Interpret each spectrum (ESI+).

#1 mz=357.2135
intense:
147.076 [C5H11N2O3+], 244.129 [C10H18N3O4+], 357.214 [C16H29N4O5+ precursor]
moderate:
84.045 [C4H6NO+], 86.097 [C5H12N+], 116.071 [C5H10NO2+], 117.074, 130.050 [C5H8NO3+], 183.149 [C10H19N2O+], 211.109, 211.144 [C11H19N2O2+], 227.103 [C10H15N2O4+]
faint:
84.081, 98.060, 101.071, 129.102, 141.102, 169.097
Call: [M+H]+ of C16H28N4O5; a weak lead is Ile-Pro-Gln, CCC(C)C(N)C(=O)N1CCCC1C(=O)NC(CCC(N)=O)C(=O)O or something close to it. Estimated probability 0.50. It comes off at 0.9 min.
Chance of each structure for C16H28N4O5 [M+H]+: Ile-Pro-Gln, CCC(C)C(N)C(=O)N1CCCC1C(=O)NC(CCC(N)=O)C(=O)O (0.12) | Leu-Pro-Gln, CC(C)CC(N)C(=O)N1CCCC1C(=O)NC(CCC(N)=O)C(=O)O (0.12) | not listed (0.76)

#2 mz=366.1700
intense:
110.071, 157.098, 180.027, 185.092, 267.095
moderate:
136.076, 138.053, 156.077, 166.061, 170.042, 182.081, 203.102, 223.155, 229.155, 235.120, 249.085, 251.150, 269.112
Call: By mass alone: 156.077 C6H10N3O2+, 136.076 C8H10NO+, 110.071 C5H8N3+. Commonly read as 136.076 (tyrosine immonium), 110.071 (histidine immonium), though other structures fit. No formula scored well. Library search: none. It comes off at 0.9 min.

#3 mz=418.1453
intense:
84.045 [C4H6NO+], 102.055 [C4H8NO2+], 130.050 [C5H8NO3+], 148.060 [C5H10NO4+]
moderate:
114.055 [C5H8NO2+], 241.082 [C10H13N2O5+], 259.092 [C10H15N2O6+]
faint:
195.076, 213.088, 243.098, 271.093 [C11H15N2O6+]
Call: C16H24N3O10+; most likely C16H23N3O10 as [M+H]+. No structure assigned. Estimated probability 0.80. It comes off at 0.9 min.

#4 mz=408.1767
intense:
136.076 [C8H10NO+], 245.113 [C10H17N2O5+]
moderate:
148.060 [C5H10NO4+], 233.129 [C13H17N2O2+], 261.123 [C14H17N2O3+], 408.177 [C19H26N3O7+ precursor]
faint:
91.054, 98.060, 119.049, 130.050, 147.044, 227.103
Call: [M+H]+ of C19H25N3O7; probably Tyr-Pro-Glu, NC(Cc1ccc(O)cc1)C(=O)N1CCCC1C(=O)NC(CCC(=O)O)C(=O)O or a near isomer. Class: Polypeptides. Estimated probability 0.77. It comes off at 0.9 min.
Chance of each structure for C19H25N3O7 [M+H]+: Tyr-Pro-Glu, NC(Cc1ccc(O)cc1)C(=O)N1CCCC1C(=O)NC(CCC(=O)O)C(=O)O (0.77) | not listed (0.23)

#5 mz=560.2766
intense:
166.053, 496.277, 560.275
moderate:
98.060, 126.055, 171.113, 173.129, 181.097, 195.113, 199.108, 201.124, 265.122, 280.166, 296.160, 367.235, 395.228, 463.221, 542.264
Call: By mass alone: 173.129 C8H17N2O2+, 171.113 C8H15N2O2+, 126.055 C6H8NO2+, 98.060 C5H8NO+. No formula scored well. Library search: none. It comes off at 1.0 min.

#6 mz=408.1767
intense:
136.076 [C8H10NO+], 245.113 [C10H17N2O5+]
moderate:
148.060 [C5H10NO4+], 233.129 [C13H17N2O2+], 261.123 [C14H17N2O3+], 408.177 [C19H26N3O7+ precursor]
faint:
91.054, 98.060, 119.049, 147.044, 227.103
Call: [M+H]+ of C19H25N3O7; probably Tyr-Pro-Glu, NC(Cc1ccc(O)cc1)C(=O)N1CCCC1C(=O)NC(CCC(=O)O)C(=O)O or a near isomer. Class: Polypeptides. Estimated probability 0.77. It comes off at 1.0 min.
Chance of each structure for C19H25N3O7 [M+H]+: Tyr-Pro-Glu, NC(Cc1ccc(O)cc1)C(=O)N1CCCC1C(=O)NC(CCC(=O)O)C(=O)O (0.77) | not listed (0.23)

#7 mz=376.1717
intense:
86.097 [C5H12N+], 132.102 [C6H14NO2+], 181.061 [C8H9N2O3+], 199.071 [C8H11N2O4+]
moderate:
84.045 [C4H6NO+], 88.039 [C3H6NO2+], 102.055 [C4H8NO2+], 182.045 [C8H8NO4+], 201.123 [C9H17N2O3+], 217.082 [C8H13N2O5+], 227.067 [C9H11N2O5+], 245.077 [C9H13N2O6+], 247.129 [C10H19N2O5+], 294.145 [C14H20N3O4+ (CH6O4 lost)], 312.155 [C14H22N3O5+ (CH2O2 + H2O lost)]
faint:
139.050 [C6H7N2O2+], 155.082 [C7H11N2O2+], 312.192
Call: [M+H]+ of C15H25N3O8; a weak lead is Glu-Asp-Ile, CCC(C)C(NC(=O)C(CC(=O)O)NC(=O)C(N)CCC(=O)O)C(=O)O or something close to it. Class: Polypeptides. Estimated probability 0.52. It comes off at 1.1 min.
Chance of each structure for C15H25N3O8 [M+H]+: Glu-Asp-Ile, CCC(C)C(NC(=O)C(CC(=O)O)NC(=O)C(N)CCC(=O)O)C(=O)O (0.28) | Glu-Asp-Leu, CC(C)CC(NC(=O)C(CC(=O)O)NC(=O)C(N)CCC(=O)O)C(=O)O (0.05) | not listed (0.67)

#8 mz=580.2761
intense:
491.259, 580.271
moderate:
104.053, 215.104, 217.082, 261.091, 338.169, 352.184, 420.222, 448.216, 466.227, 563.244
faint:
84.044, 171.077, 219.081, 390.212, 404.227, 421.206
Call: By mass alone: 84.044 C4H6NO+. No formula scored well. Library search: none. It comes off at 1.1 min.

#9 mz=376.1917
intense:
86.097 [C5H12N+], 102.055 [C4H8NO2+], 132.102 [C6H14NO2+], 153.102 [C8H13N2O+], 181.097 [C9H13N2O2+], 217.082 [C8H13N2O5+], 229.155 [C11H21N2O3+], 239.139 [C12H19N2O3+], 245.076, 267.134 [C13H19N2O4+], 294.181 [C15H24N3O3+ (CH6O2S lost)], 312.192 [C15H26N3O4+ (CH4OS lost)], 358.180 [C16H28N3O4S+ (H2O lost)], 376.191 [C16H30N3O5S+ precursor]
moderate:
84.045 [C4H6NO+], 125.071 [C6H9N2O+], 199.072 [C8H11N2O4+], 245.096 [C10H17N2O3S+]
Call: Tentative composition C16H30N3O5S+. Estimated probability 0.76. It comes off at 1.2 min.

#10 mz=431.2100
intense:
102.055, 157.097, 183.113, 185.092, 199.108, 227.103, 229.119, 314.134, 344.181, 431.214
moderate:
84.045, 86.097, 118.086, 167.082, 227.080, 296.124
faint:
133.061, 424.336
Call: By mass alone: 167.082 C8H11N2O2+, 157.097 C7H13N2O2+, 118.086 C5H12NO2+, 102.055 C4H8NO2+, 86.097 C5H12N+, 84.045 C4H6NO+. Commonly read as 84.045 (glutamate or glutamine fragment), though other structures fit. No formula scored well. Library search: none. It comes off at 1.2 min.

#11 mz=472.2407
intense:
83.061 [C4H7N2+], 84.045 [C4H6NO+], 102.055 [C4H8NO2+], 180.113 [C9H14N3O+], 181.097 [C9H13N2O2+], 183.113 [C9H15N2O2+], 208.108 [C10H14N3O2+], 209.092 [C10H13N2O3+], 229.118 [C10H17N2O4+], 338.135 [C15H20N3O6+], 355.161 [C15H23N4O6+], 454.230 [C20H32N5O7+ (H2O lost)]
moderate:
118.086 [C5H12NO2+], 199.108 [C9H15N2O3+], 211.108 [C10H15N2O3+], 247.129 [C10H19N2O5+], 409.208 [C19H29N4O6+ (CH5NO2 lost)], 472.241 [C20H34N5O8+ precursor]
Call: C20H34N5O8+; most likely C20H33N5O8 as [M+H]+. No structure assigned. Estimated probability 0.72. It comes off at 1.2 min.
Chance of each structure for C20H33N5O8 [M+H]+: CC(C)C(NC(=O)C(CCC(=O)O)NC(=O)C1CCCN1C(=O)C(N)CCC(N)=O)C(=O)O (in silico) (0.13) | CC(C)C(NC(=O)C(CCC(=O)O)NC(=O)C(CCC(N)=O)NC(=O)C1CCCN1)C(=O)O (in silico) (0.03) | not listed (0.84)

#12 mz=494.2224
intense:
248.101 [C10H15N3NaO3+], 395.154 [C15H24N4NaO7+ (C5H9NO lost)], 494.223 [C20H33N5NaO8+ precursor]
moderate:
266.111 [C10H17N3NaO4+], 359.133 [C15H20N4NaO5+], 377.143 [C15H22N4NaO6+], 476.212 [C20H31N5NaO7+ (H2O lost)]
faint:
151.048, 152.032, 169.058 [C5H10N2NaO3+], 170.042, 230.090 [C10H13N3NaO2+], 231.074, 267.095, 315.142, 349.148 [C14H22N4NaO5+], 378.127 [C15H21N3NaO7+], 477.201
Call: C20H33N5NaO8+; most likely C20H33N5O8 as [M+Na]+. No structure assigned. Estimated probability 0.82. It comes off at 1.2 min.

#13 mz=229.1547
intense:
86.097 [C5H12N+], 116.071 [C5H10NO2+]
moderate:
229.155 [C11H21N2O3+ precursor]
faint:
183.113
Call: [M+H]+ of C11H20N2O3; a weak lead is H-Ile-Pro-OH, CCC(C)C(N)C(=O)N1CCCC1C(=O)O or something close to it. Estimated probability 0.67. It comes off at 1.3 min.
Chance of each structure for C11H20N2O3 [M+H]+: H-Ile-Pro-OH, CCC(C)C(N)C(=O)N1CCCC1C(=O)O (0.46) | Leucylproline, CC(C)CC(N)C(=O)N1CCCC1C(=O)O (0.23) | not listed (0.31)

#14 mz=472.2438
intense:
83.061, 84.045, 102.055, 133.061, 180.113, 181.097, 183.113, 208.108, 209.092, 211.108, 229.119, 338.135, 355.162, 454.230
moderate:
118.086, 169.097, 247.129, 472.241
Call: By mass alone: 169.097 C8H13N2O2+, 118.086 C5H12NO2+, 102.055 C4H8NO2+, 84.045 C4H6NO+, 83.061 C4H7N2+. Commonly read as 84.045 (glutamate or glutamine fragment), though other structures fit. No formula scored well. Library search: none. It comes off at 1.3 min.

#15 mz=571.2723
intense:
187.108 [C8H15N2O3+], 268.093 [C11H14N3O5+]
moderate:
185.056 [C7H9N2O4+], 240.098 [C10H14N3O4+], 286.103 [C11H16N3O6+], 339.167 [C15H23N4O5+], 367.162
faint:
125.035, 126.055, 143.045, 258.109 [C10H16N3O5+], 286.175, 357.179, 385.172 [C16H25N4O7+]
Call: C24H39N6O10+; most likely C24H38N6O10 as [M+H]+. No structure assigned. Estimated probability 0.83. It comes off at 1.3 min.

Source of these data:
The study covers: Pseudomonas, Bacillus
MS platform: Q Exactive
Medium: LB
Time: 96 hours
Dataset: Pseud Bac timecourse
